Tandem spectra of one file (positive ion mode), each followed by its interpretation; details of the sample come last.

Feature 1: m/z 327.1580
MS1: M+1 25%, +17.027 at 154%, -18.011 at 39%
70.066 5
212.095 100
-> Ranked ion formulas (unconfirmed): C12H27N2O6S+ 0.12. By mass alone: 70.066 C4H8N+. It comes off at 7.4 min. Collision energy 35.

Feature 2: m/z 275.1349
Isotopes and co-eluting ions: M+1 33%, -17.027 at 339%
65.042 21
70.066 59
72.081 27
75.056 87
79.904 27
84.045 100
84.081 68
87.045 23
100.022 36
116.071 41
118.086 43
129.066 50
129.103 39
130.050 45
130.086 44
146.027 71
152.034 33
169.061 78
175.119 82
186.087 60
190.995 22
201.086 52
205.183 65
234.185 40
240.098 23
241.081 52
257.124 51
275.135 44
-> Neutral losses: H2O to 257.124, H2O + NH3 to 240.098. By mass alone: 169.061 C7H9N2O3+, 130.086 C6H12NO2+, 130.050 C5H8NO3+, 129.103 C6H13N2O+, 129.066 C5H9N2O2+, 118.086 C5H12NO2+, 116.071 C5H10NO2+, 84.081 C5H10N+, 84.045 C4H6NO+, 75.056 C2H7N2O+, 72.081 C4H10N+, 70.066 C4H8N+. It comes off at 7.5 min. Collision energy 35.

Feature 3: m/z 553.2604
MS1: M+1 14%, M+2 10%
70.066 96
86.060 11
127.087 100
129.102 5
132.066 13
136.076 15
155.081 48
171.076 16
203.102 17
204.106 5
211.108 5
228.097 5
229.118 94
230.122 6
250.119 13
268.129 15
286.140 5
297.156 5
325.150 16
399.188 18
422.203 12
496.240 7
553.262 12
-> Tentatively NCC(=O)N1CCCC1C(=O)N1CC(O)CC1C(=O)NCC(=O)N1CCCC1C(=O)N1CC(O)CC1C(=O)O or a related isomer (C24H36N6O9, [M+H]+). Class: Carboxylic acids and derivatives. (p = 0.52). It comes off at 7.0 min. Collision energy 35.
Candidates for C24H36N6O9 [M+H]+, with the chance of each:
- 0.37 NCC(=O)N1CCCC1C(=O)N1CC(O)CC1C(=O)NCC(=O)N1CCCC1C(=O)N1CC(O)CC1C(=O)O
- 0.63 something else
Assigned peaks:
- 553.262 = C24H37N6O9+ precursor
- 496.240 = C22H34N5O8+ loss of C2H3NO
- 422.203 = C16H30N4O9+•
- 399.188 = C17H27N4O7+ loss of C7H10N2O2
- 286.140 = C12H20N3O5+
- 268.129 = C12H18N3O4+
- 250.119 = C12H16N3O3+
- 229.118 = C10H17N2O4+
- 211.108 = C10H15N2O3+
- 203.102 = C8H15N2O4+
- 171.076 = C7H11N2O3+
- 155.081 = C7H11N2O2+
- 136.076 = C8H10NO+
- 132.066 = C5H10NO3+
- 129.102 = C6H13N2O+
- 127.087 = C6H11N2O+
- 86.060 = C4H8NO+
- 70.066 = C4H8N+

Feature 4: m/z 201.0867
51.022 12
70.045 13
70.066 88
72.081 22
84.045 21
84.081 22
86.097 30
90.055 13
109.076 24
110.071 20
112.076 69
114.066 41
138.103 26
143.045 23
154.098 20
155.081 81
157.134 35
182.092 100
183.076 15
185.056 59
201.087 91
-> Tentative composition C8H13N2O4+. (p = 0.80). It comes off at 7.2 min. Collision energy 35.
Candidates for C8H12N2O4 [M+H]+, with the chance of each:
- 0.11 1-(3-amino-3-oxopropanoyl)pyrrolidine-2-carboxylic acid, NC(=O)CC(=O)N1CCCC1C(=O)O
- 0.89 something else
Assigned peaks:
- 201.087 = C8H13N2O4+ precursor
- 185.056 = C7H9N2O4+ loss of CH4
- 183.076 = C8H11N2O3+ loss of H2O
- 155.081 = C7H11N2O2+ loss of CH2O2
- 143.045 = C5H7N2O3+ loss of C3H6O
- 112.076 = C6H10NO+ loss of C2H3NO3
- 109.076 = C6H9N2+ loss of C2H4O4
- 90.055 = C3H8NO2+ loss of C5H5NO2
- 86.097 = C5H12N+ loss of C3HNO4
- 84.081 = C5H10N+ loss of C3H3NO4
- 84.045 = C4H6NO+ loss of C4H7NO3
- 72.081 = C4H10N+ loss of C4H3NO4
- 70.066 = C4H8N+ loss of C4H5NO4
- 51.022 = C4H3+ loss of C4H10N2O4

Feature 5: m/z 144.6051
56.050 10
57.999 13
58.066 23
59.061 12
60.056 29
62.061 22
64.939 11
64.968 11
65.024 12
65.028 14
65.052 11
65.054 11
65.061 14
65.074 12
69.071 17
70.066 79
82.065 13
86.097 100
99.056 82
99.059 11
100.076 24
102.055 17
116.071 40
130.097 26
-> Unassigned. It comes off at 7.4 min. Collision energy 35.

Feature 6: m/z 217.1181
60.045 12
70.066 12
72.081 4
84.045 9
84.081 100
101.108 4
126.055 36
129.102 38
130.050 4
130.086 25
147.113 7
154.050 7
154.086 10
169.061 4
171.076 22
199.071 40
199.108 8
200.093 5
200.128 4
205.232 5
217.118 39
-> C9H17N2O4+; most likely C9H16N2O4 as [M+H]+. No structure assigned. Class: Carboxylic acids and derivatives. (p = 0.87). It comes off at 7.6 min. Collision energy 35.
Assigned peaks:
- 217.118 = C9H17N2O4+ precursor
- 200.093 = C9H14NO4+ loss of NH3
- 199.108 = C9H15N2O3+ loss of H2O
- 171.076 = C7H11N2O3+ loss of C2H6O
- 169.061 = C7H9N2O3+ loss of C2H8O
- 154.086 = C8H12NO2+ loss of CH5NO2
- 154.050 = C7H8NO3+ loss of C2H9NO
- 147.113 = C6H15N2O2+ loss of C3H2O2
- 130.086 = C6H12NO2+ loss of C3H5NO2
- 130.050 = C5H8NO3+ loss of C4H9NO
- 129.102 = C6H13N2O+ loss of C3H4O3
- 126.055 = C6H8NO2+ loss of C3H9NO2
- 101.108 = C5H13N2+ loss of C4H4O4
- 84.081 = C5H10N+ loss of C4H7NO4
- 84.045 = C4H6NO+ loss of C5H11NO3
- 72.081 = C4H10N+ loss of C5H7NO4
- 70.066 = C4H8N+ loss of C5H9NO4
- 60.045 = C2H6NO+ loss of C7H11NO3

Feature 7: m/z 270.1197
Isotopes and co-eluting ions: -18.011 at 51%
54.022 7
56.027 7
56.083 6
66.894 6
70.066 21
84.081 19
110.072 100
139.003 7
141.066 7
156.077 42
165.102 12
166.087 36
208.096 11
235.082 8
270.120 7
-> Ranked ion formulas (unconfirmed): C10H16N5O4+ 0.65. If right, neutral C10H15N5O4, [M+H]+. If C10H16N5O4+: fragment formulas: 235.082 C10H11N4O3+, 165.102 C9H13N2O+, 156.077 C6H10N3O2+, 141.066 C6H9N2O2+, 110.072 C5H8N3+, 84.081 C5H10N+, 70.066 C4H8N+. It comes off at 7.6 min. Collision energy 35.

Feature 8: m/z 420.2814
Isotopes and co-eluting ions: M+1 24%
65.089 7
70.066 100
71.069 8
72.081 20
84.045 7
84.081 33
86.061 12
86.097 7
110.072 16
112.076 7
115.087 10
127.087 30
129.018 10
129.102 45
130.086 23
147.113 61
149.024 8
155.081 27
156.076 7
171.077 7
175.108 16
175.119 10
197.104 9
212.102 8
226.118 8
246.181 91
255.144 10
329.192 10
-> Ranked ion formulas (unconfirmed): C18H38N5O6+ 0.46. By mass alone: 171.077 C7H11N2O3+, 155.081 C7H11N2O2+, 147.113 C6H15N2O2+, 130.086 C6H12NO2+, 129.102 C6H13N2O+, 129.018 C5H5O4+, 127.087 C6H11N2O+, 115.087 C5H11N2O+, 112.076 C6H10NO+, 110.072 C5H8N3+, 86.097 C5H12N+, 86.061 C4H8NO+, 84.081 C5H10N+, 84.045 C4H6NO+, 72.081 C4H10N+, 70.066 C4H8N+. It comes off at 8.1 min. Collision energy 35.

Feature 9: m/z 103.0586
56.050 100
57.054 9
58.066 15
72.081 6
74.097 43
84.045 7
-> Unknown. It comes off at 8.6 min. Collision energy 35.

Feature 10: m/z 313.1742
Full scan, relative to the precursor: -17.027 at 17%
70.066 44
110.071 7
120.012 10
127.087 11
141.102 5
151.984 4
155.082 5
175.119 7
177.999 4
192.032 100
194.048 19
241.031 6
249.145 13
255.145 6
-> By mass alone: 141.102 C7H13N2O+, 127.087 C6H11N2O+, 110.071 C5H8N3+, 70.066 C4H8N+. It comes off at 8.3 min. Collision energy 35.

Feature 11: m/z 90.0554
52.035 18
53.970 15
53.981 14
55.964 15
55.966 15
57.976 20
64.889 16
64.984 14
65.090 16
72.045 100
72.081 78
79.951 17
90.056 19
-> Neutral losses: H2O to 72.045. By mass alone: 72.045 C3H6NO+. It comes off at 8.5 min. Collision energy 35.

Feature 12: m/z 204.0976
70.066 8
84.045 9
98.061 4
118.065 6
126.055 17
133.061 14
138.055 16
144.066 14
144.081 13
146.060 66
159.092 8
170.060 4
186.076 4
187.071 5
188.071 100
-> Tentative composition C7H14N3O4+. Some main peaks are unassigned, so the spectrum may be mixed. The spectrum may be mixed. It comes off at 6.9 min. Collision energy 35.

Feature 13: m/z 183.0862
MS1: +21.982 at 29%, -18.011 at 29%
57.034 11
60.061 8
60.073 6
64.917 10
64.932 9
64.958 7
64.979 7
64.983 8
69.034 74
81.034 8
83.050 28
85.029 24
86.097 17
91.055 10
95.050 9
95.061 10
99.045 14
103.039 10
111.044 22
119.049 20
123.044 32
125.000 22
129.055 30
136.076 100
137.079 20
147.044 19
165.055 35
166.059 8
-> Neutral losses: 3 H2O to 129.055. By mass alone: 95.061 C5H7N2+, 95.050 C6H7O+, 91.055 C7H7+, 83.050 C5H7O+, 81.034 C5H5O+, 69.034 C4H5O+. It comes off at 8.5 min. Collision energy 35.

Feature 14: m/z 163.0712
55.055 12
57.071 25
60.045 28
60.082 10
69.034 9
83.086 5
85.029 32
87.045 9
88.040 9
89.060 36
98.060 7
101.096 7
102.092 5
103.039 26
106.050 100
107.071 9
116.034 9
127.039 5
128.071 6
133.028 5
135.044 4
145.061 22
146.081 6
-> Tentatively Glycyl-serine, NCC(=O)NC(CO)C(=O)O or a related isomer (C5H10N2O4, [M+H]+). (p = 0.59) The spectrum may be mixed. It comes off at 8.5 min. Collision energy 35.
Candidates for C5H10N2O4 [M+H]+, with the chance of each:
- 0.59 Glycyl-serine, NCC(=O)NC(CO)C(=O)O
- 0.41 something else
Assigned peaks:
- 145.061 = C5H9N2O3+ loss of H2O
- 116.034 = C4H6NO3+ loss of CH5NO
- 107.071 = C4H11O3+ loss of CN2O
- 106.050 = C3H8NO3+ loss of C2H3NO
- 103.039 = C4H7O3+ loss of CH4N2O
- 89.060 = C4H9O2+ loss of CH2N2O2
- 88.040 = C3H6NO2+ loss of C2H5NO2
- 87.045 = C4H7O2+ loss of CH4N2O2
- 85.029 = C4H5O2+ loss of CH6N2O2
- 69.034 = C4H5O+ loss of CH6N2O3
- 60.082 = C3H10N+ loss of C2HNO4
- 60.045 = C2H6NO+ loss of C3H5NO3
- 57.071 = C4H9+ loss of CH2N2O4
- 55.055 = C4H7+ loss of CH4N2O4

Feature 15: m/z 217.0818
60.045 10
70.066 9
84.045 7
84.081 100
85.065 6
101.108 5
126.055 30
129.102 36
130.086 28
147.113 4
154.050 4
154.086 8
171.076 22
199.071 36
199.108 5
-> Neutral losses: H2O to 199.071. By mass alone: 171.076 C7H11N2O3+, 154.086 C8H12NO2+, 130.086 C6H12NO2+, 129.102 C6H13N2O+, 126.055 C6H8NO2+, 85.065 C5H9O+, 84.081 C5H10N+, 84.045 C4H6NO+, 70.066 C4H8N+. The spectrum may be mixed. It comes off at 7.4 min. Collision energy 35.

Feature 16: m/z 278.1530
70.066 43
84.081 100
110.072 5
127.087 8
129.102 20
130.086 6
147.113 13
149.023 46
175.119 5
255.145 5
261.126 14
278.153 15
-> Neutral losses: NH3 to 261.126. By mass alone: 147.113 C6H15N2O2+, 130.086 C6H12NO2+, 129.102 C6H13N2O+, 127.087 C6H11N2O+, 84.081 C5H10N+, 70.066 C4H8N+. It comes off at 8.4 min. Collision energy 35.

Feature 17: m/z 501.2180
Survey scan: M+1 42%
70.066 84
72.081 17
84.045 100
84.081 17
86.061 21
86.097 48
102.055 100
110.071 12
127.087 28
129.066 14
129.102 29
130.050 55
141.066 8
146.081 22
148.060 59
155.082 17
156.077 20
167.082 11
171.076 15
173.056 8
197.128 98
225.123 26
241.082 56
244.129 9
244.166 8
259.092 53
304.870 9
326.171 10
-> C21H33N4O10+; most likely C21H32N4O10 as [M+H]+. No structure assigned. (p = 0.84). It comes off at 8.9 min. Collision energy 35.
Candidates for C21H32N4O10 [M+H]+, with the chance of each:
- 0.13 CC(C)CC(NC(=O)C1CCC(=O)N1)C(=O)NC(CCC(=O)O)C(=O)NC(CCC(=O)O)C(=O)O (in silico)
- 0.05 CCC(C)C(NC(=O)C1CCC(=O)N1)C(=O)NC(CCC(=O)O)C(=O)NC(CCC(=O)O)C(=O)O (in silico)
- 0.82 something else
Assigned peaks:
- 326.171 = C15H24N3O5+ loss of C6H9NO5
- 259.092 = C10H15N2O6+
- 244.166 = C11H22N3O3+
- 241.082 = C10H13N2O5+
- 225.123 = C11H17N2O3+
- 197.128 = C10H17N2O2+
- 173.056 = C6H9N2O4+
- 171.076 = C7H11N2O3+
- 167.082 = C8H11N2O2+
- 156.077 = C6H10N3O2+
- 155.082 = C7H11N2O2+
- 148.060 = C5H10NO4+
- 146.081 = C6H12NO3+
- 141.066 = C6H9N2O2+
- 130.050 = C5H8NO3+
- 129.102 = C6H13N2O+
- 129.066 = C5H9N2O2+
- 127.087 = C6H11N2O+
- 110.071 = C5H8N3+
- 102.055 = C4H8NO2+
- 86.097 = C5H12N+
- 86.061 = C4H8NO+
- 84.081 = C5H10N+
- 84.045 = C4H6NO+
- 72.081 = C4H10N+
- 70.066 = C4H8N+

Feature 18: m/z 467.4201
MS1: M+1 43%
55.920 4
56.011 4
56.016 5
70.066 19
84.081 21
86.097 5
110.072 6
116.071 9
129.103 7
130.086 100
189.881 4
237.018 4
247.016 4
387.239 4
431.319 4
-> Ranked ion formulas (unconfirmed): C28H55N2O3+ 0.98. If right, neutral C28H54N2O3, [M+H]+. If C28H55N2O3+: assigned ions: 130.086 C6H12NO2+, 129.103 C6H13N2O+, 116.071 C5H10NO2+, 86.097 C5H12N+, 84.081 C5H10N+, 70.066 C4H8N+. It comes off at 7.2 min. Collision energy 35.

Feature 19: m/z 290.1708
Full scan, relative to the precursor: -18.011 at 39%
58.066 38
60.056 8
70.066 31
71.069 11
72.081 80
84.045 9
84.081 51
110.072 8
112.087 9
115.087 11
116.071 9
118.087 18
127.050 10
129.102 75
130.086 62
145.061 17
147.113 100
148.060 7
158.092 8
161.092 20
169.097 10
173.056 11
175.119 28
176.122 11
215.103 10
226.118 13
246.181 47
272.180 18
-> Tentative composition C12H24N3O5+. This spectrum alone may not be enough to confirm it. (p = 0.82). It comes off at 8.0 min. Collision energy 35.
Assigned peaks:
- 246.181 = C11H24N3O3+ loss of CO2
- 226.118 = C10H16N3O3+ loss of C2H8O2
- 215.103 = C9H15N2O4+ loss of C3H9NO
- 173.056 = C6H9N2O4+ loss of C6H15NO
- 169.097 = C8H13N2O2+ loss of C4H11NO3
- 161.092 = C6H13N2O3+ loss of C6H11NO2
- 158.092 = C6H12N3O2+ loss of C6H12O3
- 148.060 = C5H10NO4+ loss of C7H14N2O
- 147.113 = C6H15N2O2+ loss of C6H9NO3
- 145.061 = C5H9N2O3+ loss of C7H15NO2
- 130.086 = C6H12NO2+ loss of C6H12N2O3
- 129.102 = C6H13N2O+ loss of C6H11NO4
- 127.050 = C5H7N2O2+ loss of C7H17NO3
- 118.087 = C5H12NO2+ loss of C7H12N2O3
- 116.071 = C5H10NO2+ loss of C7H14N2O3
- 115.087 = C5H11N2O+ loss of C7H13NO4
- 112.087 = C5H10N3+ loss of C7H14O5
- 110.072 = C5H8N3+ loss of C7H16O5
- 84.081 = C5H10N+
- 84.045 = C4H6NO+
- 72.081 = C4H10N+
- 70.066 = C4H8N+
- 58.066 = C3H8N+

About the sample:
Source: Bacteroides thetaiotaomicron
Acquired on: Thermo Q-Exactive HF
Study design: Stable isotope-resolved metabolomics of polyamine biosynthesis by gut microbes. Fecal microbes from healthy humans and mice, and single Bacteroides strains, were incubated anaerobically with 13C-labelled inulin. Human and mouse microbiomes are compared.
Preparation in this study: Microbial cells quenched; polyamines Fmoc-derivatized and run on C18 LC-HRMS (positive); polar extracts (MTBE/water) run on ZIC-pHILIC, Q-Exactive HF, 24 h 13C-inulin incubation.
This injection: material: microbial cells; time: 24 h; treatment: 13C-labelled inulin tracer; method: HILIC-HRMS; strain: ATCC 29148
Study: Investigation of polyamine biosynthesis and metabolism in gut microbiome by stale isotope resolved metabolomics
